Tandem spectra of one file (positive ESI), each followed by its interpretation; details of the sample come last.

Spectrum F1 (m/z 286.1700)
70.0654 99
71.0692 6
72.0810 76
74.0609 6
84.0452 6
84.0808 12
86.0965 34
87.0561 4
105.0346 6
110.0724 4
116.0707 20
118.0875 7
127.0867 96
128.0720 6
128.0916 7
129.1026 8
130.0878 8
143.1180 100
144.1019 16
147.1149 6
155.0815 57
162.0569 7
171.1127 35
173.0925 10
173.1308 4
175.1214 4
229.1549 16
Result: Small ions: 129.1026 C6H13N2O+, 86.0965 C5H12N+, 84.0808 C5H10N+, 84.0452 C4H6NO+, 74.0609 C3H8NO+, 72.0810 C4H10N+, 70.0654 C4H8N+. Elutes at 60 s.

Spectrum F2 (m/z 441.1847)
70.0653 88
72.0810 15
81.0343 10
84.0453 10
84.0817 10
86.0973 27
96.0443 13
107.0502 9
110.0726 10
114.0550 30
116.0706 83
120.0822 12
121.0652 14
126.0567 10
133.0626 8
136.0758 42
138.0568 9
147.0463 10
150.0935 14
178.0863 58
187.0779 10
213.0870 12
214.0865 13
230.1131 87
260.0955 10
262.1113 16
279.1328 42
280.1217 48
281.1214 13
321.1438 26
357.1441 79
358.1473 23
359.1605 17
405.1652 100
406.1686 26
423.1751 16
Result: Ion formula probably C20H29N2O9+. (p = 0.52). Elutes at 42 s.
Peak formulas, by exact mass: 70.0653 C4H8N+; 72.0810 C4H10N+; 81.0343 C5H5O+; 84.0453 C4H6NO+; 84.0817 C5H10N+; 86.0973 C5H12N+; 96.0443 C5H6NO+; 114.0550 C5H8NO2+; 116.0706 C5H10NO2+; 121.0652 C8H9O+; 136.0758 C8H10NO+; 178.0863 C10H12NO2+; 213.0870 C9H13N2O4+; 214.0865 C13H12NO2+; 262.1113 C17H14N2O+•; 279.1328 C14H19N2O4+ (C6H10O5 lost); 280.1217 C17H16N2O2+•; 321.1438 C16H21N2O5+ (C4H8O4 lost); 357.1441 C19H21N2O5+ (CH8O4 lost); 359.1605 C19H23N2O5+ (CH6O4 lost); 405.1652 C20H25N2O7+ (2 H2O lost); 423.1751 C20H27N2O8+ (H2O lost)
Ranked candidates for C20H28N2O9 [M+H]+: 0.08 O=C(CNC(Cc1ccc(O)cc1)C(=O)N1CCCC1C(=O)O)C(O)C(O)C(O)CO (in silico); 0.05 NC(Cc1ccc(O)cc1)C(=O)N1CCCC1C(=O)OCC1OC(O)C(O)C(O)C1O; 0.03 O=C(O)C1CCCN1C(=O)C(Cc1ccc(O)cc1)NCC1(O)OC(CO)C(O)C1O (in silico); 0.84 other

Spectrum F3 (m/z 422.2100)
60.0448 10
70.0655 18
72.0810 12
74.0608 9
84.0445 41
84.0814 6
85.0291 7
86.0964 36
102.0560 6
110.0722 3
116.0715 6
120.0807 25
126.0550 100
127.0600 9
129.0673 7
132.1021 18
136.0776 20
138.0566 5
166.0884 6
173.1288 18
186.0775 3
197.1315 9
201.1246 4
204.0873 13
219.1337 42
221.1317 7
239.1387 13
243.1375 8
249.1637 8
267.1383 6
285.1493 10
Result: Small ions: 120.0807 C8H10N+, 116.0715 C5H10NO2+, 86.0964 C5H12N+, 85.0291 C4H5O2+, 84.0814 C5H10N+, 84.0445 C4H6NO+, 74.0608 C3H8NO+, 72.0810 C4H10N+, 70.0655 C4H8N+, 60.0448 C2H6NO+. Elutes at 92 s.

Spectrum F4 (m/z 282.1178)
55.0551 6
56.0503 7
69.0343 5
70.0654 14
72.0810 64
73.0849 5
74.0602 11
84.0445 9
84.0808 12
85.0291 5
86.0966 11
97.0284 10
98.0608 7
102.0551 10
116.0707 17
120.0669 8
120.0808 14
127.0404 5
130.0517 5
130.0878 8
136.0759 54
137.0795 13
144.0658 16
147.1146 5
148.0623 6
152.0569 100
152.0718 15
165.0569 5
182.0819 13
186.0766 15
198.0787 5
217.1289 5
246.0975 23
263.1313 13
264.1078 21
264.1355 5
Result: Precursor loses H2O to 264.1078, 2 H2O to 246.0975, C6H12O6 to 102.0551. Small ions: 144.0658 C6H10NO3+, 120.0808 C8H10N+, 116.0707 C5H10NO2+, 102.0551 C4H8NO2+, 98.0608 C5H8NO+, 86.0966 C5H12N+, 85.0291 C4H5O2+, 84.0808 C5H10N+, 84.0445 C4H6NO+, 74.0602 C3H8NO+, 72.0810 C4H10N+, 70.0654 C4H8N+, 69.0343 C4H5O+, 56.0503 C3H6N+, 55.0551 C4H7+. Elutes at 47 s.

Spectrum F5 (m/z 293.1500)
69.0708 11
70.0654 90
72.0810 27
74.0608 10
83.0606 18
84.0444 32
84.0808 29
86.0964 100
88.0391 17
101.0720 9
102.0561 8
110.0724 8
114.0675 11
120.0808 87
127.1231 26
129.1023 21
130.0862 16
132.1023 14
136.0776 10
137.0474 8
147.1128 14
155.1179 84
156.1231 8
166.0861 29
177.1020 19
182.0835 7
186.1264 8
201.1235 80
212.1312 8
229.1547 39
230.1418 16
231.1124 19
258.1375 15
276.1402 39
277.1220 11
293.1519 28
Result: Small ions: 147.1128 C6H15N2O2+, 132.1023 C6H14NO2+, 127.1231 C7H15N2+, 120.0808 C8H10N+, 88.0391 C3H6NO2+, 86.0964 C5H12N+, 84.0808 C5H10N+, 84.0444 C4H6NO+, 83.0606 C4H7N2+, 74.0608 C3H8NO+, 72.0810 C4H10N+, 70.0654 C4H8N+, 69.0708 C5H9+. Tentative formulas, best first: C15H21N2O4+ 0.33. Elutes at 64 s.

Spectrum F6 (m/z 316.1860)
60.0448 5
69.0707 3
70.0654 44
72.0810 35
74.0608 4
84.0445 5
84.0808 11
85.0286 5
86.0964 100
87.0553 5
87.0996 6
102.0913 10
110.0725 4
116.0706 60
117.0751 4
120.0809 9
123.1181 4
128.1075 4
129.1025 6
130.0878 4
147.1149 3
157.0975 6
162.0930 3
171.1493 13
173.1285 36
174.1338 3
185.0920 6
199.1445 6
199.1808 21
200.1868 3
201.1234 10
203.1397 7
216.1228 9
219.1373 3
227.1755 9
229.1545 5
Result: Tentatively Ser-Leu-Pro, CC(C)CC(NC(=O)C(N)CO)C(=O)N1CCCC1C(=O)O or a related isomer (C14H25N3O5, [M+H]+). Class: Carboxylic acids and derivatives. (p = 0.52). Elutes at 94 s.
Peak formulas, by exact mass: 60.0448 C2H6NO+; 70.0654 C4H8N+; 72.0810 C4H10N+; 84.0445 C4H6NO+; 84.0808 C5H10N+; 85.0286 C4H5O2+; 86.0964 C5H12N+; 87.0553 C3H7N2O+; 102.0913 C5H12NO+; 116.0706 C5H10NO2+; 120.0809 C8H10N+ (C6H16N2O5 lost); 128.1075 C7H14NO+ (C7H12N2O4 lost); 129.1025 C6H13N2O+ (C8H13NO4 lost); 157.0975 C7H13N2O2+ (C7H13NO3 lost); 171.1493 C9H19N2O+ (C5H7NO4 lost); 173.1285 C8H17N2O2+ (C6H9NO3 lost); 185.0920 C8H13N2O3+ (C6H13NO2 lost); 199.1445 C10H19N2O2+ (C4H7NO3 lost); 199.1808 C11H23N2O+ (C3H3NO4 lost); 201.1234 C9H17N2O3+ (C5H9NO2 lost); 203.1397 C9H19N2O3+ (C5H7NO2 lost); 216.1228 C10H18NO4+ (C4H8N2O lost); 227.1755 C12H23N2O2+ (C2H3NO3 lost); 229.1545 C11H21N2O3+ (C3H5NO2 lost)
Ranked candidates for C14H25N3O5 [M+H]+: 0.17 Ser-Ile-Pro, CCC(C)C(NC(=O)C(N)CO)C(=O)N1CCCC1C(=O)O; 0.05 Ser-Leu-Pro, CC(C)CC(NC(=O)C(N)CO)C(=O)N1CCCC1C(=O)O; 0.05 Ile-Ser-Pro, CCC(C)C(N)C(=O)NC(CO)C(=O)N1CCCC1C(=O)O; 0.73 other

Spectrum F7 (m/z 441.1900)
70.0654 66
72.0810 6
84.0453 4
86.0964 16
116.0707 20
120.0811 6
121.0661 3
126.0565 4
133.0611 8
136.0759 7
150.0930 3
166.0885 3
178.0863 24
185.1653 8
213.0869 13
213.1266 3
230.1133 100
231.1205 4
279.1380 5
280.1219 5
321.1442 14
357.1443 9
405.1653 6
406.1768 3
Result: Small ions: 136.0759 C8H10NO+, 120.0811 C8H10N+, 116.0707 C5H10NO2+, 86.0964 C5H12N+, 72.0810 C4H10N+, 70.0654 C4H8N+. Elutes at 53 s.

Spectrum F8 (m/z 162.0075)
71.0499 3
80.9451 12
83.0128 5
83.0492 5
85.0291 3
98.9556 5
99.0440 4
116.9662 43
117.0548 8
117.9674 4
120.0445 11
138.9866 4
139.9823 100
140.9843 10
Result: Reads as inorganic or metal-containing ion. (p = 0.80). Elutes at 84 s.

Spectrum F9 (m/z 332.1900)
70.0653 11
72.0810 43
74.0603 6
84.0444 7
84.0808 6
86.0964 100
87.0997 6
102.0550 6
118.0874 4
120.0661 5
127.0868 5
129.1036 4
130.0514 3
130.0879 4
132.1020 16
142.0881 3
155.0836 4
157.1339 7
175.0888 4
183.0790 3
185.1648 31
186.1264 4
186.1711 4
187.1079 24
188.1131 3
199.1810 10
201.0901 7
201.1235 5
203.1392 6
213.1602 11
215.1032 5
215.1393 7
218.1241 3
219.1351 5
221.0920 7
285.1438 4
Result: Small ions: 102.0550 C4H8NO2+, 86.0964 C5H12N+, 84.0808 C5H10N+, 84.0444 C4H6NO+, 74.0603 C3H8NO+, 72.0810 C4H10N+, 70.0653 C4H8N+. Elutes at 56 s.

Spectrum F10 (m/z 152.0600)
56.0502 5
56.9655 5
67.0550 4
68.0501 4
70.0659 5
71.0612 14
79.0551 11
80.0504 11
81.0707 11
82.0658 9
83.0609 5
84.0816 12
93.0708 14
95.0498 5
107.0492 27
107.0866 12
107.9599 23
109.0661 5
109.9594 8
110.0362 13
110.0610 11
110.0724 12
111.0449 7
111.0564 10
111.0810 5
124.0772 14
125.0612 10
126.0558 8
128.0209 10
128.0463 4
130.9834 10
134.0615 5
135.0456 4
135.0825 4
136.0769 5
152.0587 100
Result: Small ions: 111.0449 C6H7O2+, 110.0610 C6H8NO+, 95.0498 C6H7O+, 83.0609 C4H7N2+, 82.0658 C5H8N+, 80.0504 C5H6N+, 79.0551 C6H7+, 71.0612 C3H7N2+, 70.0659 C4H8N+, 56.0502 C3H6N+. Elutes at 77 s.

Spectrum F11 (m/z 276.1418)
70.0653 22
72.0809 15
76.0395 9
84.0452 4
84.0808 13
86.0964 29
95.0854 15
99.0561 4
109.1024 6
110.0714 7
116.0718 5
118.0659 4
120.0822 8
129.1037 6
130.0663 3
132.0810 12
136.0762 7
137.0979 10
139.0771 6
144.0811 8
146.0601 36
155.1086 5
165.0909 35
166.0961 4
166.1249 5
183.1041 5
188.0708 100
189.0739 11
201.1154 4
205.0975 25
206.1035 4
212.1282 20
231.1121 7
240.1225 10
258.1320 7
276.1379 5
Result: Likely formula C12H21NO6 ([M+H]+, ion C12H22NO6+). Class: Carboxylic acids and derivatives. (p = 0.86). Elutes at 103 s.
Peak formulas, by exact mass: 70.0653 C4H8N+; 72.0809 C4H10N+; 76.0395 C2H6NO2+; 84.0452 C4H6NO+ (C8H16O5 lost); 84.0808 C5H10N+ (C7H12O6 lost); 86.0964 C5H12N+ (C7H10O6 lost); 95.0854 C7H11+ (C5H11NO6 lost); 132.0810 C9H10N+ (C3H12O6 lost); 136.0762 C8H10NO+ (C4H12O5 lost); 144.0811 C10H10N+ (C2H12O6 lost); 146.0601 C9H8NO+ (C3H14O5 lost); 165.0909 C10H13O2+ (C2H9NO4 lost); 188.0708 C11H10NO2+ (CH12O4 lost); 212.1282 C11H18NO3+ (CH2O2 + H2O lost); 240.1225 C12H18NO4+ (2 H2O lost)

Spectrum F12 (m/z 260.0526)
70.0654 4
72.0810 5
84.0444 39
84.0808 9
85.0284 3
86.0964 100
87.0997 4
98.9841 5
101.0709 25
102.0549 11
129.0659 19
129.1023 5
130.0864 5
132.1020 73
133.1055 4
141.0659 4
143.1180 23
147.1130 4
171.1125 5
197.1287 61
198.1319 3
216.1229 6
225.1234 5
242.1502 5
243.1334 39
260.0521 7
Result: Small ions: 129.0659 C5H9N2O2+, 102.0549 C4H8NO2+, 101.0709 C4H9N2O+, 84.0444 C4H6NO+. Elutes at 45 s.

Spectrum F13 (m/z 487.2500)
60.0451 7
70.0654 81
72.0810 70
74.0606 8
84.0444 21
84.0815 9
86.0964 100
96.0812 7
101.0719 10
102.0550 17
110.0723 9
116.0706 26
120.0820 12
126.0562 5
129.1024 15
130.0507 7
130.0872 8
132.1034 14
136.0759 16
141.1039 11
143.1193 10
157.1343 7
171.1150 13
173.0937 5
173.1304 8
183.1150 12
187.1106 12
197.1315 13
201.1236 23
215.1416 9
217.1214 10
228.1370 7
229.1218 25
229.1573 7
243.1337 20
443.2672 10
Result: Small ions: 157.1343 C8H17N2O+, 130.0872 C6H12NO2+, 130.0507 C5H8NO3+, 116.0706 C5H10NO2+, 102.0550 C4H8NO2+, 101.0719 C4H9N2O+, 96.0812 C6H10N+, 86.0964 C5H12N+, 84.0815 C5H10N+, 84.0444 C4H6NO+, 74.0606 C3H8NO+, 72.0810 C4H10N+, 70.0654 C4H8N+, 60.0451 C2H6NO+. Elutes at 110 s.

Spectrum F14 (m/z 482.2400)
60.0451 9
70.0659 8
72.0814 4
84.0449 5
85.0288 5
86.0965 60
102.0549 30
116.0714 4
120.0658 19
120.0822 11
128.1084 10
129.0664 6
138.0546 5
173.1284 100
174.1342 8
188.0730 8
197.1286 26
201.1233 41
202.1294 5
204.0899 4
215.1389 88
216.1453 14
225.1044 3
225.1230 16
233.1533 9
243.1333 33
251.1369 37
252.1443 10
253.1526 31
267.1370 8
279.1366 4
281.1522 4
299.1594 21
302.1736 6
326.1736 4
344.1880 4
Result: Small ions: 120.0658 C4H10NO3+, 102.0549 C4H8NO2+, 86.0965 C5H12N+, 84.0449 C4H6NO+, 70.0659 C4H8N+, 60.0451 C2H6NO+. Elutes at 56 s.

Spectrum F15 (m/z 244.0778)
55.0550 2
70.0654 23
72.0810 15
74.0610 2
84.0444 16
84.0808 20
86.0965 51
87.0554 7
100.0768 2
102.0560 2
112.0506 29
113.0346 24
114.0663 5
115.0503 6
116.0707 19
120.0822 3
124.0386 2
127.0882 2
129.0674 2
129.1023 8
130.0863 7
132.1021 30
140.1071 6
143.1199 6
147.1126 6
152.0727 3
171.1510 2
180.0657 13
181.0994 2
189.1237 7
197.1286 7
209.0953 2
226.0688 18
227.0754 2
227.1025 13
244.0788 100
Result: Ion formula probably C8H15NNaO6+. (p = 0.76). Elutes at 49 s.
Peak formulas, by exact mass: 70.0654 C4H8N+ (C4H7NaO6 lost); 72.0810 C4H10N+ (C4H5NaO6 lost); 74.0610 C3H8NO+ (C5H7NaO5 lost); 84.0444 C4H6NO+ (C4H9NaO5 lost); 84.0808 C5H10N+ (C3H5NaO6 lost); 86.0965 C5H12N+ (C3H3NaO6 lost); 116.0707 C5H10NO2+ (C3H5NaO4 lost); 124.0386 C6H6NO2+ (C2H9NaO4 lost); 130.0863 C6H12NO2+ (C2H3NaO4 lost); 132.1021 C6H14NO2+ (C2HNaO4 lost); 226.0688 C8H13NNaO5+ (H2O lost); 244.0788 C8H15NNaO6+ (precursor)
Ranked candidates for C8H15NO6 [M+Na]+: 0.18 N-acetylglucosamine, CC(=O)NC1C(O)OC(CO)C(O)C1O; 0.05 N-Acetyl-D-Mannosamine, CC(=O)NC(C=O)C(O)C(O)C(O)CO; 0.77 other

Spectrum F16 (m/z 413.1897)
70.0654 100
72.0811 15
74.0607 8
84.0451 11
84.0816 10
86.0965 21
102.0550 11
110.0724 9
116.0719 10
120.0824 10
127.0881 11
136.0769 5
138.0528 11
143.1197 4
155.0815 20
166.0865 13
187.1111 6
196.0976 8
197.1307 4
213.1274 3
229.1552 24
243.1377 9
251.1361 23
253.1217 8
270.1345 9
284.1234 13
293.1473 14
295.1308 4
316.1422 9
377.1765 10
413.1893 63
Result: Ion formula probably C17H30N2NaO8+. Another ion of the same compound would help confirm this. (p = 0.69). Elutes at 89 s.
Peak formulas, by exact mass: 70.0654 C4H8N+; 72.0811 C4H10N+; 74.0607 C3H8NO+; 84.0451 C4H6NO+; 84.0816 C5H10N+; 86.0965 C5H12N+; 102.0550 C4H8NO2+; 138.0528 C5H9NNaO2+; 155.0815 C7H11N2O2+; 166.0865 C9H12NO2+; 187.1111 C13H15O+; 196.0976 C10H14NO3+; 243.1377 C16H19O2+ (CH11N2NaO6 lost); 251.1361 C11H20N2NaO3+ (C6H10O5 lost); 270.1345 C13H20NO5+ (C4H10NNaO3 lost); 293.1473 C13H22N2NaO4+ (C4H8O4 lost); 413.1893 C17H30N2NaO8+ (precursor)

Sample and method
Species: Mus musculus
MS platform: Q Exactive
Medium: high-fat diet
Treatment: air (control)
Genotype: Ldlr knockout
Material: feces
Method: RPLC positive mode Q Exactive
Health: healthy
Time: age 14.5 weeks
Title: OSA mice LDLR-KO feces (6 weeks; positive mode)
